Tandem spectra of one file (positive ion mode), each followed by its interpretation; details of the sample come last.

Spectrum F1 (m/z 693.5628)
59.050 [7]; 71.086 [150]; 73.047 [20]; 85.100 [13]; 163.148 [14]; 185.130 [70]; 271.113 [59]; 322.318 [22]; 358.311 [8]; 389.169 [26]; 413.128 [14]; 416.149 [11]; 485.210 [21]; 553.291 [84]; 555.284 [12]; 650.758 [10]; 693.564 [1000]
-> Small ions: 163.148 C12H19+, 71.086 C5H11+. No confident formula. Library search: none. tR 1465 s.

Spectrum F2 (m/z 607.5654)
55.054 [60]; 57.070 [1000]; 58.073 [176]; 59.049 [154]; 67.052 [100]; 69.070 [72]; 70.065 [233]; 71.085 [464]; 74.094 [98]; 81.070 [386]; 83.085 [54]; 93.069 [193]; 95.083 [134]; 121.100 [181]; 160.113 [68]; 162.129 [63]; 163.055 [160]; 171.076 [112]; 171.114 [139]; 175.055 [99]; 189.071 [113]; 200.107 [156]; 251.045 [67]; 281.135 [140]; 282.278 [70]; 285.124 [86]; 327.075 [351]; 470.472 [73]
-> Small ions: 171.076 C7H11N2O3+, 163.055 C13H7+, 160.113 C11H14N+, 83.085 C6H11+, 81.070 C6H9+, 71.085 C5H11+, 70.065 C4H8N+, 69.070 C5H9+, 59.049 C3H7O+, 57.070 C4H9+, 55.054 C4H7+. Often a marker: 70.065 (proline immonium); isomers are possible. No confident formula. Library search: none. tR 1465 s.

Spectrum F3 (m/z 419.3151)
57.070 [354] "C4H9+"; 58.072 [114]; 71.086 [1000] "C5H11+"; 85.102 [201] "C6H13+"; 121.027 [109]; 149.023 [452] "C8H5O3+"; 150.025 [115]; 151.030 [124]; 167.081 [27]; 239.149 [26]; 279.123 [40]; 322.218 [37]; 342.216 [64]; 345.053 [66]; 364.199 [59]; 378.263 [24]
-> Likely formula C26H42O4 ([M+H]+, ion C26H43O4+). Class: Benzene and substituted derivatives. This scan alone may not settle the call. (p = 0.80). tR 1466 s.
Candidates for C26H42O4 [M+H]+, with the chance of each: Diisononyl phthalate, CC(C)CCCCCCOC(=O)c1ccccc1C(=O)OCCCCCCC(C)C: 0.10 | CCCCC(CC)COC(=O)c1ccccc1C(=O)OC(CC)CCC(CC)CC: 0.03 | Octyl decyl phthalate, CCCCCCCCCCOC(=O)c1ccccc1C(=O)OCCCCCCCC: 0.03 | not listed: 0.84

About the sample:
The study covers: Tolypocladium inflatum, Tolypocladium geodes, Tolypocladium cylindrosporum, Tolypocladium tundrense
Instrument: 6545 Q-TOF LC/MS
Preparation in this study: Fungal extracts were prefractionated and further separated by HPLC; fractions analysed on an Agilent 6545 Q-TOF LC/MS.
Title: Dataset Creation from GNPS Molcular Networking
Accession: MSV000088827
